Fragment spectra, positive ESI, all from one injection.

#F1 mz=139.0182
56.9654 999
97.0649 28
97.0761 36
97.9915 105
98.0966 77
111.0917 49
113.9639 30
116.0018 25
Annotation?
Probably not a sample metabolite as such: calcium adduct ion, CaC4H7N2O+. A better scan would help confirm this. (p = 0.91). It comes off at 416 s.

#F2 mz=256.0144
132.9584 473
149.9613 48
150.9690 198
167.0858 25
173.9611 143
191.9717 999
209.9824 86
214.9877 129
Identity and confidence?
Reads as inorganic or metal-containing ion. (p = 0.80). It comes off at 418 s.

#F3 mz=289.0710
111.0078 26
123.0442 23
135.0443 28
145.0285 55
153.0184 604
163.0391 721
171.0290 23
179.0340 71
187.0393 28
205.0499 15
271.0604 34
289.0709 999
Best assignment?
[M+H]+ of C15H12O6; probably Eriodictyol, O=C1CC(c2ccc(O)c(O)c2)Oc2cc(O)cc(O)c21 or a near isomer. Class: Linear 1,3-diarylpropanoids. (p = 0.89). It comes off at 417 s.
Possible structures for C15H12O6 [M+H]+ (probability): Eriodictyol, O=C1CC(c2ccc(O)c(O)c2)Oc2cc(O)cc(O)c21: 0.47; 2',3,4,4',6'-pentahydroxychalcone, O=C(C=Cc1ccc(O)c(O)c1)c1c(O)cc(O)cc1O: 0.22; not listed: 0.31
Peak formulas, by exact mass: 145.0285 = C9H5O2+; 153.0184 = C7H5O4+; 163.0391 = C9H7O3+; 179.0340 = C9H7O4+; 271.0604 = C15H11O5+; 289.0709 = C15H13O6+ precursor

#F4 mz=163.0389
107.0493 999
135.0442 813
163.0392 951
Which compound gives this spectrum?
C9H7O3+; most likely C9H6O3 as [M+H]+. No structure assigned. (p = 0.77). It comes off at 405 s.
Peak formulas, by exact mass: 107.0493 = C7H7O+; 135.0442 = C8H7O2+; 163.0392 = C9H7O3+ precursor

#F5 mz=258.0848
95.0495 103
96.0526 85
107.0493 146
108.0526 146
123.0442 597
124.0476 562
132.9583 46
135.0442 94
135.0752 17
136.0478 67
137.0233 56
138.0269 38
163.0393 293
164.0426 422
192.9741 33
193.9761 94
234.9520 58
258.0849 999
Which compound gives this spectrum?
Best ion formula, uncertain: C15H13O4+. What was isolated is the M+1 isotope of that ion. It comes off at 413 s.

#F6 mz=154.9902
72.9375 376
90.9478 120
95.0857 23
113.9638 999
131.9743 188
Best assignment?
Reads as inorganic or metal-containing ion. (p = 0.80). It comes off at 405 s.

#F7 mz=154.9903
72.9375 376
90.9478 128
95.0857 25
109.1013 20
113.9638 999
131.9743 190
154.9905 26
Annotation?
Reads as inorganic or metal-containing ion. (p = 0.80). It comes off at 411 s.

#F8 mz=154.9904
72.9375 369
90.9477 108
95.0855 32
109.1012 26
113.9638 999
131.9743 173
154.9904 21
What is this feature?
Reads as inorganic or metal-containing ion. (p = 0.80). It comes off at 416 s.

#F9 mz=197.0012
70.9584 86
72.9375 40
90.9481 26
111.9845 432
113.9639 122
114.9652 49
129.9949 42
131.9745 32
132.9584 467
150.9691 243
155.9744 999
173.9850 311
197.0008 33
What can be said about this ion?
Reads as inorganic or metal-containing ion. (p = 0.80). It comes off at 402 s.

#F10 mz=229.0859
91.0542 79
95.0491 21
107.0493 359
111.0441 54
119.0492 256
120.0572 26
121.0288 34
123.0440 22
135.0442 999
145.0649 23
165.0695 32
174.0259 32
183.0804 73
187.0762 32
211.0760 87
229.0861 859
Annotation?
[M+H]+ of C14H12O3, probably O=C1C=C(C=Cc2ccc(O)cc2)C=C(O)C1. Class: Stilbenes. (p = 0.75). It comes off at 409 s.
Possible structures for C14H12O3 [M+H]+ (probability): O=C1C=C(C=Cc2ccc(O)cc2)C=C(O)C1: 0.75; not listed: 0.25
Peak formulas, by exact mass: 91.0542 = C7H7+ benzyl/tropylium; 107.0493 = C7H7O+; 111.0441 = C6H7O2+ (*C1=CC(=O)CC(O)=C1); 119.0492 = C8H7O+ (*C=Cc1ccc(O)cc1); 135.0442 = C8H7O2+ (*C=CC1=CC(=O)CC(O)=C1); 183.0804 = C13H11O+; 211.0760 = C14H11O2+; 229.0861 = C14H13O3+ precursor

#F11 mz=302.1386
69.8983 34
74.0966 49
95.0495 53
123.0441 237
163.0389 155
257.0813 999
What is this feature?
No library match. Tentative formulas, best first: C17H20NO4+ (93% of fragment height). If right, neutral C17H19NO4, [M+H]+. If C17H20NO4+: main product ions: 257.0813 C15H13O4+, 163.0389 C9H7O3+, 123.0441 C7H7O2+, 95.0495 C6H7O+, 74.0966 C4H12N+. Mass differences fit C2H7N to 257.0813. It comes off at 410 s.

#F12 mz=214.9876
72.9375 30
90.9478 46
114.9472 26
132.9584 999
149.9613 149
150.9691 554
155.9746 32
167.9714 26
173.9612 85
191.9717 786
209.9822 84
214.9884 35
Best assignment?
Reads as inorganic or metal-containing ion. (p = 0.80). It comes off at 406 s.

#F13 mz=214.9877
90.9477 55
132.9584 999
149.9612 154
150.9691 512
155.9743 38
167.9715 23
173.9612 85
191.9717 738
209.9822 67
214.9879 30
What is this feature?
Reads as inorganic or metal-containing ion. (p = 0.80). It comes off at 411 s.

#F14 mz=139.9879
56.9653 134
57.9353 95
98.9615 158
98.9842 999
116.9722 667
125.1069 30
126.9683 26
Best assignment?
Reads as inorganic or metal-containing ion. (p = 0.80). It comes off at 418 s.

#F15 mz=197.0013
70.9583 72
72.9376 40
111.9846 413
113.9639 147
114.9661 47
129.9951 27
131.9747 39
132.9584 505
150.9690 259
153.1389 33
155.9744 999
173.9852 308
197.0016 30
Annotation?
Reads as inorganic or metal-containing ion. (p = 0.80). It comes off at 416 s.

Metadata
Mass spectrometer: Q Exactive
Time: 120 h
Extract: methanol-water 1:1
Run type: medium control
Setting: anaerobic
Method: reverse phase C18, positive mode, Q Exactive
Medium: PBS 1x enriched with chemical compounds
Data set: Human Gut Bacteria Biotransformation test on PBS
